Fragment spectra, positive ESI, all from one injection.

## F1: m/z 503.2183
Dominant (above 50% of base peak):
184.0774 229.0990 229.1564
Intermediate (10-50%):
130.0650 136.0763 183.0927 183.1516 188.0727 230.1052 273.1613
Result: Tentative composition C24H31N4O8+. A better scan would help confirm this. Retention 3.8 min.
Assigned peaks: 130.0650: C9H8N+; 136.0763: C8H10NO+; 183.0927: C12H11N2+; 184.0774: C12H10NO+; 188.0727: C11H10NO2+

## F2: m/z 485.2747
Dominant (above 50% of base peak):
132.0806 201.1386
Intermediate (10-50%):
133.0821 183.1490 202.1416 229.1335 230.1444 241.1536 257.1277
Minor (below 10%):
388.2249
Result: C26H37N4O5+; most likely C26H36N4O5 as [M+H]+. No structure assigned. Likely class: Carboxylic acids and derivatives. Retention 4.0 min.
Assigned peaks: 132.0806: C9H10N+; 183.1490: C10H19N2O+; 201.1386: C13H17N2+; 229.1335: C14H17N2O+; 257.1277: C15H17N2O2+; 388.2249: C21H30N3O4+ loss of C5H7NO

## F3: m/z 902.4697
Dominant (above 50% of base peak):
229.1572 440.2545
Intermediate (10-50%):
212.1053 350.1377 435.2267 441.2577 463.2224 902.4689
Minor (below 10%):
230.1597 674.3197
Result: [M+H]+ of C42H63N9O13; a weak lead is CCC(C)C(NC(=O)C1CCCN1C(=O)C(CC(N)=O)NC(=O)C1CCCN1C(=O)C(NC(=O)C(CC(=O)O)NC(=O)C(CO)NC(=O)C(N)Cc1ccccc1)C(C)CC)C(=O)O or something close to it. Likely class: Peptidomimetics. Retention 3.7 min.
Candidates for C42H63N9O13 [M+H]+, with the chance of each: CCC(C)C(NC(=O)C1CCCN1C(=O)C(CC(N)=O)NC(=O)C1CCCN1C(=O)C(NC(=O)C(CC(=O)O)NC(=O)C(CO)NC(=O)C(N)Cc1ccccc1)C(C)CC)C(=O)O 0.28; not listed 0.72

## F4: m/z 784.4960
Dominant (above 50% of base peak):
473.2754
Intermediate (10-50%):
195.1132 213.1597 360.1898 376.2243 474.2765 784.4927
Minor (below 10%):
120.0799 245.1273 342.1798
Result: C41H66N7O8+; most likely C41H65N7O8 as [M+H]+. No structure assigned. Retention 4.5 min.
Assigned peaks: 120.0799: C8H10N+; 195.1132: C10H15N2O2+; 213.1597: C11H21N2O2+; 784.4927: precursor

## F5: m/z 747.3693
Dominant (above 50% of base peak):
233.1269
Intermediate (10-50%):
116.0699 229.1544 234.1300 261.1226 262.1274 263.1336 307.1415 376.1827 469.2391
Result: C39H51N6O9+; most likely C39H50N6O9 as [M+H]+. No structure assigned. Likely class: Polypeptides. A better scan would help confirm this. Retention 4.4 min.
Assigned peaks: 116.0699: C5H10NO2+; 229.1544: C11H21N2O3+; 263.1336: C9H19N4O5+

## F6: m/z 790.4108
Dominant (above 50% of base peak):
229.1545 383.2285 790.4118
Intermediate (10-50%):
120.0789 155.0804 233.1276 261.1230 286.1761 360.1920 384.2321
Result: [M+H]+ of C41H55N7O9; probably CCC(C)C(NC(=O)C1CCCN1C(=O)CNC(=O)C1CCCN1C(=O)C(Cc1ccccc1)NC(=O)C1CCCN1C(=O)C(N)Cc1ccc(O)cc1)C(=O)O or a near isomer. Retention 4.0 min.
Assigned peaks: 229.1545: C11H21N2O3+; 233.1276: C13H17N2O2+; 261.1230: C14H17N2O3+; 790.4118: precursor
Candidates for C41H55N7O9 [M+H]+, with the chance of each: CCC(C)C(NC(=O)C1CCCN1C(=O)CNC(=O)C1CCCN1C(=O)C(Cc1ccccc1)NC(=O)C1CCCN1C(=O)C(N)Cc1ccc(O)cc1)C(=O)O 0.70; not listed 0.30

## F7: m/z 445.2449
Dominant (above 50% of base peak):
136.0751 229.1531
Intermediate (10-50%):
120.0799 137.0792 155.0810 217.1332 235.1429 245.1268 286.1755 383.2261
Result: Formula candidates: C23H33N4O5+ 0.10. Retention 4.1 min.

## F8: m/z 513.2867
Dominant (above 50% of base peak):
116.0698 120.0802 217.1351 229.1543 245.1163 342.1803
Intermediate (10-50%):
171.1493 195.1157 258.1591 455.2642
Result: By mass alone: 116.0698 C5H10NO2+. Retention 4.0 min.

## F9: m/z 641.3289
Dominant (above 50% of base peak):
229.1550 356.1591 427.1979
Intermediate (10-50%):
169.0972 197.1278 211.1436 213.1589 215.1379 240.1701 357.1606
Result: C32H45N6O8+; most likely C32H44N6O8 as [M+H]+. No structure assigned. Retention 4.0 min.
Assigned peaks: 169.0972: C8H13N2O2+; 197.1278: C10H17N2O2+; 211.1436: C11H19N2O2+; 213.1589: C11H21N2O2+; 229.1550: C11H21N2O3+; 240.1701: C12H22N3O2+
Candidates for C32H44N6O8 [M+H]+, with the chance of each: CC(NC(=O)C1CCCN1C(=O)C(Cc1ccccc1)NC(=O)C1CCC(=O)N1)C(=O)NC(C(=O)N1CCCC1C(=O)O)C(C)C (in silico) 0.10; not listed 0.90

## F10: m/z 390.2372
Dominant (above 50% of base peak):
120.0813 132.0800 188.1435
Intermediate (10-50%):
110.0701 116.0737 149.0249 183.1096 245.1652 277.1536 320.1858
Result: Tentative composition C21H32N3O4+. A better scan would help confirm this. Retention 4.6 min.
Assigned peaks: 110.0701: C5H8N3+; 120.0813: C8H10N+; 132.0800: C9H10N+; 149.0249: C8H5O3+; 188.1435: C13H18N+; 245.1652: C15H21N2O+; 277.1536: C15H21N2O3+; 320.1858: C18H26NO4+ loss of C3H6N2

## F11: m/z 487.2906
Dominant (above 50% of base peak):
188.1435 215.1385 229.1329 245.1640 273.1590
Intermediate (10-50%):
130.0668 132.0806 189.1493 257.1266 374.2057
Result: C26H39N4O5+; most likely C26H38N4O5 as [M+H]+. No structure assigned. Retention 4.3 min.
Assigned peaks: 130.0668: C9H8N+; 132.0806: C9H10N+; 188.1435: C13H18N+; 215.1385: C10H19N2O3+; 229.1329: C14H17N2O+; 245.1640: C15H21N2O+; 374.2057: C20H28N3O4+

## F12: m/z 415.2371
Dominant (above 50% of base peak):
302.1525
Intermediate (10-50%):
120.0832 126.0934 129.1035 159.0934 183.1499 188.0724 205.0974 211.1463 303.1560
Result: C22H31N4O4+; most likely C22H30N4O4 as [M+H]+. No structure assigned. A better scan would help confirm this. Retention 3.7 min.
Assigned peaks: 129.1035: C6H13N2O+; 159.0934: C10H11N2+; 183.1499: C10H19N2O+; 188.0724: C11H10NO2+; 205.0974: C11H13N2O2+
Candidates for C22H30N4O4 [M+H]+, with the chance of each: CC(C)CC(N)C(=O)N1CCCC1C(=O)NC(Cc1c[nH]c2ccccc12)C(=O)O 0.12; not listed 0.88

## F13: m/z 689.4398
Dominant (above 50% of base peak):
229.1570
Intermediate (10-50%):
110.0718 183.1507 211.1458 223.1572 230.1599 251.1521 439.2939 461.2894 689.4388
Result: [M+H]+ of C34H56N8O7; a weak lead is CC(C)CC(NC(=O)C1CCCN1C(=O)C(CC(C)C)NC(=O)C1CCCN1C(=O)C(CC(C)C)NC(=O)C(N)Cc1cnc[nH]1)C(=O)O or something close to it. Retention 3.9 min.
Assigned peaks: 110.0718: C5H8N3+; 183.1507: C10H19N2O+; 689.4388: precursor
Candidates for C34H56N8O7 [M+H]+, with the chance of each: CC(C)CC(NC(=O)C1CCCN1C(=O)C(CC(C)C)NC(=O)C1CCCN1C(=O)C(CC(C)C)NC(=O)C(N)Cc1cnc[nH]1)C(=O)O 0.31; CC(C)CC(N)C(=O)NC(Cc1cnc[nH]1)C(=O)NC(CC(C)C)C(=O)N1CCCC1C(=O)NC(CC(C)C)C(=O)N1CCCC1C(=O)O 0.04; not listed 0.65

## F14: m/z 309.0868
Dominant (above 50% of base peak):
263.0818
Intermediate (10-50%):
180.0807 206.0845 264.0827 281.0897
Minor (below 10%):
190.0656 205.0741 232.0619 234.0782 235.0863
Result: [M+H]+ of C17H12N2O4, probably Flazin, O=C(O)c1cc2c([nH]c3ccccc32)c(-c2ccc(CO)o2)n1. Likely class: Harmala alkaloids. Retention 4.3 min.
Assigned peaks: 180.0807: C13H10N+; 190.0656: C14H8N+; 232.0619: C12H10NO4+ loss of C5H3N; 235.0863: C15H11N2O+ loss of C2H2O3; 263.0818: C16H11N2O2+ loss of CH2O2; 281.0897: C16H13N2O3+ loss of CO
Candidates for C17H12N2O4 [M+H]+, with the chance of each: Flazin, O=C(O)c1cc2c([nH]c3ccccc32)c(-c2ccc(CO)o2)n1 0.78; not listed 0.22

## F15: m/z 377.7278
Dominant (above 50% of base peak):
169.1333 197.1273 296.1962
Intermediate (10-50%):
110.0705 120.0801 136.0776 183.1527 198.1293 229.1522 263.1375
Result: No annotation. Retention 4.0 min.

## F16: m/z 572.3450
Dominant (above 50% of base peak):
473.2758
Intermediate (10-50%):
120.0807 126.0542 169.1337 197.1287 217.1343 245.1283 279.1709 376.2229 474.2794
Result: [M+H]+ of C30H45N5O6; a weak lead is CC(C)CC(NC(=O)C(Cc1ccccc1)NC(=O)C1CCCN1C(=O)C1CCCN1C(=O)C(N)C(C)C)C(=O)O or something close to it. Likely class: Polypeptides. Retention 3.9 min.
Assigned peaks: 120.0807: C8H10N+; 126.0542: C6H8NO2+; 169.1337: C9H17N2O+; 197.1287: C10H17N2O2+; 217.1343: C13H17N2O+; 245.1283: C14H17N2O2+; 279.1709: C15H23N2O3+; 473.2758: C25H37N4O5+ loss of C5H9NO
Candidates for C30H45N5O6 [M+H]+, with the chance of each: CC(C)CC(NC(=O)C(Cc1ccccc1)NC(=O)C1CCCN1C(=O)C1CCCN1C(=O)C(N)C(C)C)C(=O)O 0.56; CCC(C)C(NC(=O)C(Cc1ccccc1)NC(=O)C1CCCN1C(=O)C1CCCN1C(=O)C(N)C(C)C)C(=O)O (in silico) 0.05; not listed 0.39

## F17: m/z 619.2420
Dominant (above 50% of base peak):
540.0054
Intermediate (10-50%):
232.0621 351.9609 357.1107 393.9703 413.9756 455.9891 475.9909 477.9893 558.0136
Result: C29H39N4O9S+; most likely C29H38N4O9S as [M+H]+. No structure assigned. Some main peaks are unassigned, so the spectrum may be mixed. Retention 4.4 min.

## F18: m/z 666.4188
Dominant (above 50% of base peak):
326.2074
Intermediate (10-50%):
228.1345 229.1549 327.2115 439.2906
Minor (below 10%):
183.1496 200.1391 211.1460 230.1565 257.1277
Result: C32H56N7O8+; most likely C32H55N7O8 as [M+H]+. No structure assigned. Likely class: Polypeptides. Retention 3.9 min.
Assigned peaks: 183.1496: C10H19N2O+; 200.1391: C9H18N3O2+; 228.1345: C10H18N3O3+; 229.1549: C11H21N2O3+; 257.1277: C15H17N2O2+

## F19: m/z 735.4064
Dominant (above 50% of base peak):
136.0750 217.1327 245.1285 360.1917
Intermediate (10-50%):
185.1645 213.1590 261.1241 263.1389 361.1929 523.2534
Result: [M+H]+ of C39H54N6O8; a weak lead is CC(C)CC(N)C(=O)NC(C(=O)NC(Cc1ccc(O)cc1)C(=O)N1CCCC1C(=O)NC(Cc1ccccc1)C(=O)N1CCCC1C(=O)O)C(C)C or something close to it. Likely class: Polypeptides. Retention 4.1 min.
Assigned peaks: 136.0750: C8H10NO+; 185.1645: C10H21N2O+; 213.1590: C11H21N2O2+; 217.1327: C13H17N2O+; 245.1285: C14H17N2O2+; 261.1241: C14H17N2O3+; 263.1389: C14H19N2O3+
Candidates for C39H54N6O8 [M+H]+, with the chance of each: CC(C)CC(N)C(=O)NC(C(=O)NC(Cc1ccc(O)cc1)C(=O)N1CCCC1C(=O)NC(Cc1ccccc1)C(=O)N1CCCC1C(=O)O)C(C)C 0.38; CCC(C)C(NC(=O)C(N)C(C)C)C(=O)NC(Cc1ccc(O)cc1)C(=O)N1CCCC1C(=O)NC(Cc1ccccc1)C(=O)N1CCCC1C(=O)O (in silico) 0.03; not listed 0.59

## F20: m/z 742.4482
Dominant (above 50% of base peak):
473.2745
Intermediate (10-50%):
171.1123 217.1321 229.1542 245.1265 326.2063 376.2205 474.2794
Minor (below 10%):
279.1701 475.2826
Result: C38H60N7O8+; most likely C38H59N7O8 as [M+H]+. No structure assigned. A better scan would help confirm this. Retention 4.2 min.
Assigned peaks: 171.1123: C8H15N2O2+; 229.1542: C11H21N2O3+; 279.1701: C15H23N2O3+
Candidates for C38H59N7O8 [M+H]+, with the chance of each: CCC(C)C(NC(=O)C(NC(=O)C1CCCN1C(=O)C(Cc1ccccc1)NC(=O)C1CCCN1C(=O)CN)C(C)CC)C(=O)NC(C(=O)O)C(C)C 0.21; CCC(C)C(NC(=O)C1CCCN1C(=O)C(Cc1ccccc1)NC(=O)C1CCCN1C(=O)CN)C(=O)NC(CC(C)C)C(=O)NC(C(=O)O)C(C)C 0.16; not listed 0.63

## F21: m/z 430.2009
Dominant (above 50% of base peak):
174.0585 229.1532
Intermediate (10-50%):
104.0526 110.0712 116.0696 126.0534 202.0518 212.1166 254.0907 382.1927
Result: Tentative composition C19H32N3O6S+. Likely class: Carboxylic acids and derivatives. A better scan would help confirm this. Retention 4.3 min.
Assigned peaks: 104.0526: C4H10NS+; 110.0712: C5H8N3+; 116.0696: C5H10NO2+; 126.0534: C6H8NO2+; 174.0585: C7H12NO2S+; 212.1166: C13H14N3+; 229.1532: C11H21N2O3+

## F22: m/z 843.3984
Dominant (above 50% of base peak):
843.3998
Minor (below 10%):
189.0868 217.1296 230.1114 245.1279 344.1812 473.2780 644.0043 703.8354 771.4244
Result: C41H56N8NaO10+; most likely C41H56N8O10 as [M+Na]+. No structure assigned. This ion alone may not settle the call. Retention 4.5 min.

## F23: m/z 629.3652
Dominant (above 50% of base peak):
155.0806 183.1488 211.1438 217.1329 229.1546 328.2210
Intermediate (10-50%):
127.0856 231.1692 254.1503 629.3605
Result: [M+H]+ of C32H48N6O7; a weak lead is CCC(C)C(NC(=O)C1CCCN1C(=O)C(Cc1ccccc1)NC(=O)C1CCCN1C(=O)CN)C(=O)NC(C(=O)O)C(C)C or something close to it. Likely class: Polypeptides. Retention 4.0 min.
Assigned peaks: 127.0856: C6H11N2O+; 155.0806: C7H11N2O2+; 183.1488: C10H19N2O+; 211.1438: C11H19N2O2+; 217.1329: C13H17N2O+; 229.1546: C11H21N2O3+; 231.1692: C11H23N2O3+; 254.1503: C12H20N3O3+; 629.3605: precursor
Candidates for C32H48N6O7 [M+H]+, with the chance of each: CCC(C)C(NC(=O)C1CCCN1C(=O)C(Cc1ccccc1)NC(=O)C1CCCN1C(=O)CN)C(=O)NC(C(=O)O)C(C)C 0.33; CC(C)CC(NC(=O)C1CCCN1C(=O)C(Cc1ccccc1)NC(=O)C1CCCN1C(=O)CN)C(=O)NC(C(=O)O)C(C)C (in silico) 0.04; not listed 0.63

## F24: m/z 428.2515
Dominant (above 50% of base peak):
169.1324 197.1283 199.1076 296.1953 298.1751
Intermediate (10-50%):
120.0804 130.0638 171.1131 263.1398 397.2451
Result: No annotation. Retention 4.0 min.

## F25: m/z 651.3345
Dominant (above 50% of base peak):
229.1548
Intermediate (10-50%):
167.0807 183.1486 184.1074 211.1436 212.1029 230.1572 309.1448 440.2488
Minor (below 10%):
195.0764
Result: C30H47N6O10+; most likely C30H46N6O10 as [M+H]+. No structure assigned. A better scan would help confirm this. Retention 4.1 min.
Assigned peaks: 167.0807: C8H11N2O2+; 183.1486: C10H19N2O+; 184.1074: C8H14N3O2+; 195.0764: C9H11N2O3+; 211.1436: C11H19N2O2+; 212.1029: C9H14N3O3+; 229.1548: C11H21N2O3+

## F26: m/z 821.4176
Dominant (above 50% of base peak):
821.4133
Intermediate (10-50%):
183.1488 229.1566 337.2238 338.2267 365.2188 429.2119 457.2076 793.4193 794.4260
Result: C41H57N8O10+; most likely C41H56N8O10 as [M+H]+. No structure assigned. Retention 4.5 min.
Assigned peaks: 183.1488: C10H19N2O+; 793.4193: C40H57N8O9+ loss of CO; 821.4133: precursor

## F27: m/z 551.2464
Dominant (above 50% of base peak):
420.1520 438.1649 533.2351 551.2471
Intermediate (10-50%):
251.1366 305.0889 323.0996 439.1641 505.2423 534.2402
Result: C27H36N4NaO7+; most likely C27H36N4O7 as [M+Na]+. No structure assigned. A better scan would help confirm this. Retention 4.5 min.
Assigned peaks: 420.1520: C21H23N3NaO5+; 505.2423: C26H34N4NaO5+ loss of CH2O2; 533.2351: C27H34N4NaO6+ loss of H2O; 551.2471: precursor

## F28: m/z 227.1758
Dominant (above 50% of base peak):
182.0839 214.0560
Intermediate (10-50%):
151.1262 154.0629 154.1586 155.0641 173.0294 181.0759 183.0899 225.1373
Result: Tentative composition C12H23N2O2+. Some main peaks are unassigned, so the spectrum may be mixed. Retention 4.0 min.

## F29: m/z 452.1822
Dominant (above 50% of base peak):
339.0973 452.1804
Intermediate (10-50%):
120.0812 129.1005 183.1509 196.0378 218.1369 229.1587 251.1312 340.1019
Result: Tentative composition C19H31N3NaO6S+. This ion alone may not settle the call. Retention 4.3 min.
Assigned peaks: 120.0812: C8H10N+; 129.1005: C6H13N2O+; 183.1509: C10H19N2O+; 218.1369: C10H20NO4+; 251.1312: C11H23O4S+; 452.1804: precursor

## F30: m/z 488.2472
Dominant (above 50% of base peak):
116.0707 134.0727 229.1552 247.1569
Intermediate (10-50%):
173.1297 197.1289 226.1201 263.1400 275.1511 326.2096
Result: By mass alone: 116.0707 C5H10NO2+. Retention 3.9 min.

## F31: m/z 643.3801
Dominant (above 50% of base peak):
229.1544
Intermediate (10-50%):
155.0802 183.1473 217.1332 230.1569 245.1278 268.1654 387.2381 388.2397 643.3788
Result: [M+H]+ of C33H50N6O7; a weak lead is CCC(C)C(NC(=O)C1CCCN1C(=O)C(Cc1ccccc1)NC(=O)C1CCCN1C(=O)CN)C(=O)NC(CC(C)C)C(=O)O or something close to it. Likely class: Polypeptides. Retention 4.2 min.
Assigned peaks: 217.1332: C13H17N2O+; 229.1544: C11H21N2O3+; 245.1278: C14H17N2O2+; 268.1654: C13H22N3O3+; 643.3788: precursor

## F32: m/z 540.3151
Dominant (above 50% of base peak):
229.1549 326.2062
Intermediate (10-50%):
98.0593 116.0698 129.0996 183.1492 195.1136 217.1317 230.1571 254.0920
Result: By mass alone: 116.0698 C5H10NO2+. Retention 4.2 min.

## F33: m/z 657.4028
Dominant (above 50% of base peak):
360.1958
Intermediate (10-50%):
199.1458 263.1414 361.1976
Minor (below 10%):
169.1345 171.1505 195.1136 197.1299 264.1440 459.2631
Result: [M+H]+ of C34H52N6O7; probably CC(C)C(N)C(=O)NC(C(=O)NC(C(=O)N1CCCC1C(=O)N1CCCC1C(=O)NC(Cc1ccccc1)C(=O)O)C(C)C)C(C)C or a near isomer. Likely class: Polypeptides. Retention 3.9 min.
Assigned peaks: 171.1505: C9H19N2O+; 197.1299: C10H17N2O2+; 199.1458: C10H19N2O2+; 459.2631: C24H35N4O5+
Candidates for C34H52N6O7 [M+H]+, with the chance of each: CC(C)C(N)C(=O)NC(C(=O)NC(C(=O)N1CCCC1C(=O)N1CCCC1C(=O)NC(Cc1ccccc1)C(=O)O)C(C)C)C(C)C 0.72; not listed 0.28

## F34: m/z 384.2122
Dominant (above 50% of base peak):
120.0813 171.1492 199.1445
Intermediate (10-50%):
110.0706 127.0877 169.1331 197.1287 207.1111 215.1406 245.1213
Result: Formula candidates: C18H30N3O6+ 0.18. Retention 4.3 min.

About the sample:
Source given for the study: environmental samples
Acquired on: maXis
Preparation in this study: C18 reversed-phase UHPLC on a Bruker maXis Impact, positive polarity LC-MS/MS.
Setting: cave
Material: bacterial isolate
Dataset: Cave Bacteria Metabolic Profiling
